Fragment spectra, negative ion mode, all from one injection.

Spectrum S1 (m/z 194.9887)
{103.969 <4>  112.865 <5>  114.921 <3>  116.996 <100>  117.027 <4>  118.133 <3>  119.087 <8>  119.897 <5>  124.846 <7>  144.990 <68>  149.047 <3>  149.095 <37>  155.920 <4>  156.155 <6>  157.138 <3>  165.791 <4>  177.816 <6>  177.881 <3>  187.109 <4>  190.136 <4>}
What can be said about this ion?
Tentative composition C4HF6O2-. Much of the strong signal is not assigned to this ion. Observed at 10.4 min. Energy setting: 20.

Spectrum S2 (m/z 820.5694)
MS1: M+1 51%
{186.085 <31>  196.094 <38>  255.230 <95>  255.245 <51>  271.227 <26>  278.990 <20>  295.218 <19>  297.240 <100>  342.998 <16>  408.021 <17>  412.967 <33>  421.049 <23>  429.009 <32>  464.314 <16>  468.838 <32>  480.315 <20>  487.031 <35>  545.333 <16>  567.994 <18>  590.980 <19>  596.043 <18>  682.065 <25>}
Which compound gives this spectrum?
Peaks explained: 464.314 C23H47NO6P-, 278.990 C8H8O9P-, 271.227 C16H31O3-. Tentative composition C43H83NO11P-. Observed at 10.0 min. Energy setting: 40.

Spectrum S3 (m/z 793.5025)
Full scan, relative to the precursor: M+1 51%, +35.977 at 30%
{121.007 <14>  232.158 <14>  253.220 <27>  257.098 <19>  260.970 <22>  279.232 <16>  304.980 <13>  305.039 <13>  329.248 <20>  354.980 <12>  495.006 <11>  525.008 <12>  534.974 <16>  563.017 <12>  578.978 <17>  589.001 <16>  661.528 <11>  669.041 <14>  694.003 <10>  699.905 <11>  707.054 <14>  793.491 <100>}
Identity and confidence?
Fragments: 329.248 C22H33O2-, 279.232 C18H31O2-, 121.007 C3H6O3P-. Tentative composition C44H74O10P-. Observed at 10.4 min. Energy setting: 20.

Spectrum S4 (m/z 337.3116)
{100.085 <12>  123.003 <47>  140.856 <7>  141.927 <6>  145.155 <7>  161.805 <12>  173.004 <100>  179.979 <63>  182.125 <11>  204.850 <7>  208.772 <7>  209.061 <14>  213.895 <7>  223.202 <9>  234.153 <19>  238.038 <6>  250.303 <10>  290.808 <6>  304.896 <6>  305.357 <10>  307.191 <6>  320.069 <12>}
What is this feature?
Tentative composition C22H41O2-. Much of the strong signal is not assigned to this ion. The spectrum may be mixed. Observed at 10.5 min. Energy setting: 40.

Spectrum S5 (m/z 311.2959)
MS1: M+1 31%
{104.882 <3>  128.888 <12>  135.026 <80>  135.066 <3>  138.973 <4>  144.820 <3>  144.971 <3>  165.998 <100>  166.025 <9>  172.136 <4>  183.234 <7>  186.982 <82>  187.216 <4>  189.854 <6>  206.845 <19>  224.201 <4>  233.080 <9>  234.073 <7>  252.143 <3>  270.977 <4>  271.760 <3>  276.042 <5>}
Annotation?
Tentative composition C20H39O2-. Much of the strong signal is not assigned to this ion. Observed at 10.3 min. Energy setting: 40.

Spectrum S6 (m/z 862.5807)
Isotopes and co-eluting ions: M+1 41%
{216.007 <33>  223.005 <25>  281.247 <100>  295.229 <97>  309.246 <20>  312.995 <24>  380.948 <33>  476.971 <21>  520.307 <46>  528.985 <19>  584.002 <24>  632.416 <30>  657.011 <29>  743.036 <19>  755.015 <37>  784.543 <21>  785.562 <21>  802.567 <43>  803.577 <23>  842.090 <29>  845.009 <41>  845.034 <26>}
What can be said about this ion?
Peaks explained: 312.995 C8H10O11P-, 216.007 C7H7NO5P-. Tentative composition C45H85NO12P-. Observed at 9.9 min. Energy setting: 20.

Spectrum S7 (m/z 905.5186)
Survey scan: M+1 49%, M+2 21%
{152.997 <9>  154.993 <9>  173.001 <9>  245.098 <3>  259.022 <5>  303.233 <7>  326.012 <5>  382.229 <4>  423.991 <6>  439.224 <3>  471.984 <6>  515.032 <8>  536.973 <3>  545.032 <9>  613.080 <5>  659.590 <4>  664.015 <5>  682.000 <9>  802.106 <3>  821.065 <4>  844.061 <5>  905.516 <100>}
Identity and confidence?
Main product ions: 439.224 C23H36O6P-, 259.022 C6H12O9P-, 173.001 C6H6O4P-. Tentative composition C49H78O13P-. Observed at 10.5 min. Energy setting: 20.

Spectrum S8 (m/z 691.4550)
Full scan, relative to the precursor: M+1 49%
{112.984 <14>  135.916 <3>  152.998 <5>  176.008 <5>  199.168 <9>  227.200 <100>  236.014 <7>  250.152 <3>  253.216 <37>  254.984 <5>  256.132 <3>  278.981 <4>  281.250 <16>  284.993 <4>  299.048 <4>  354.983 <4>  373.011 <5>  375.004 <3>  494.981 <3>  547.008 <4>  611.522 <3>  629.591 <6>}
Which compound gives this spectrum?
Likely formula C35H67O8P ([M+HCOO]-, ion C36H68O10P-). Estimated probability 0.72. Observed at 10.6 min. Energy setting: 40.

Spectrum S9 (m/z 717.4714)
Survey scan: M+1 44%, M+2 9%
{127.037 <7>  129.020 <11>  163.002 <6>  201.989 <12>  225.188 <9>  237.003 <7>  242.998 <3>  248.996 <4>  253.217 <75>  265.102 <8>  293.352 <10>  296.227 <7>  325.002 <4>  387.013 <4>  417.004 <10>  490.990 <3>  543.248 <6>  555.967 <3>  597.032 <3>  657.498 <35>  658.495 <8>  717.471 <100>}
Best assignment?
Fragment formulas: 265.102 C21H13-, 253.217 C16H29O2-, 129.020 C5H5O4-. Likely formula C38H71O10P ([M-H]-, ion C38H70O10P-). Likely class: Glycerophospholipids. Estimated probability 0.83. Observed at 10.2 min. Energy setting: 20.

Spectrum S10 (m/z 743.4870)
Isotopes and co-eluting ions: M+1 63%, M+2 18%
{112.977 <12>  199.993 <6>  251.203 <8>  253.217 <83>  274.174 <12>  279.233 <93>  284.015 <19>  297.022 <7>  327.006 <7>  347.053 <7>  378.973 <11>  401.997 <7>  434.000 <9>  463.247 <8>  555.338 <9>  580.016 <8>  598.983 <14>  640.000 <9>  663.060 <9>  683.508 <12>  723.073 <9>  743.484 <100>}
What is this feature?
Main product ions: 347.053 C13H16O9P-, 253.217 C16H29O2-. Composition C40H72O10P-; not identified further. Observed at 10.2 min. Energy setting: 20.

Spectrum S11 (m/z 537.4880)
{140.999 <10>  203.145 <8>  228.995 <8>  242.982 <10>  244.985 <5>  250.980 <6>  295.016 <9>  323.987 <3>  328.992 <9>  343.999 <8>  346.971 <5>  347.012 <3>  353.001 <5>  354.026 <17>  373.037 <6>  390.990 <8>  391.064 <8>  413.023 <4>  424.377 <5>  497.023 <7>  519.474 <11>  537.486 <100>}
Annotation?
Tentative composition C34H65O4-. A better scan would help confirm this. The spectrum may be mixed. Observed at 10.4 min. Energy setting: 20.

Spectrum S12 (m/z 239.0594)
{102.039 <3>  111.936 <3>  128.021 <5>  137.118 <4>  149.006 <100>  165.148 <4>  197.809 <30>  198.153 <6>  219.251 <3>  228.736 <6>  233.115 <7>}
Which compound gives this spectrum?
Candidate ion formulas, none certain: C8H15O6S-, score 0.09. Observed at 9.7 min. Energy setting: 40.

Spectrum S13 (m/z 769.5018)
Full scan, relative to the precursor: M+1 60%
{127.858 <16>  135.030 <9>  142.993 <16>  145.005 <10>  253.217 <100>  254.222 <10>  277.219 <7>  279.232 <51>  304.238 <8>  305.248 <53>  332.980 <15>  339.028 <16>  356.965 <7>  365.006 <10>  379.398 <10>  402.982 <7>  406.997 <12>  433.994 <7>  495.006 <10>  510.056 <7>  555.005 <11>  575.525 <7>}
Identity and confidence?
Peaks explained: 305.248 C20H33O2-, 279.232 C18H31O2-, 253.217 C16H29O2-, 145.005 C5H6O3P-. Tentative composition C42H74O10P-. Observed at 10.5 min. Energy setting: 40.

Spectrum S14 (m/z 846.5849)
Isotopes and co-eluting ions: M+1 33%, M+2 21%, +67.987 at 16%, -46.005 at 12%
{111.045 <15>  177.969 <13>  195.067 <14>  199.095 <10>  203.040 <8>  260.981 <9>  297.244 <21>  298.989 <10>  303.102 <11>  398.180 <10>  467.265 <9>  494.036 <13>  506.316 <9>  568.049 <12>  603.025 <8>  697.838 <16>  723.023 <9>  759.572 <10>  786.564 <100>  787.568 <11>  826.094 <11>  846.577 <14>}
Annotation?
No confident match or formula. Observed at 9.6 min. Energy setting: 20.

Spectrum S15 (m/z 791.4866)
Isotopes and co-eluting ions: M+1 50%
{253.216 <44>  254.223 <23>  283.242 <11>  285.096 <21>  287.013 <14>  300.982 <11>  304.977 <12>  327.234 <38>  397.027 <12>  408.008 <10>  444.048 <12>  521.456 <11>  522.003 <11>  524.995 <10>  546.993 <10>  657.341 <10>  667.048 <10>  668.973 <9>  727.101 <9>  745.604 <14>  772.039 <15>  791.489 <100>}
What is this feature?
Main product ions: 521.456 C33H61O4-, 283.242 C21H31-, 253.216 C16H29O2-. Likely formula C44H73O10P ([M-H]-, ion C44H72O10P-). Observed at 9.6 min. Energy setting: 20.

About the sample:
MS platform: Agilent 6560 Ion Mobility
This injection: method: negative mode, DDA, reversed phase lipidomics; run type: pooled QC; material: Kidney; chromatography: Reversed phase; Thermo Hypersil GOLD aQ (100 x 2.1mm,1.9um)
Study: Hypertonic stress promotes intracellular lipid accumulation via glutamine anaplerosis
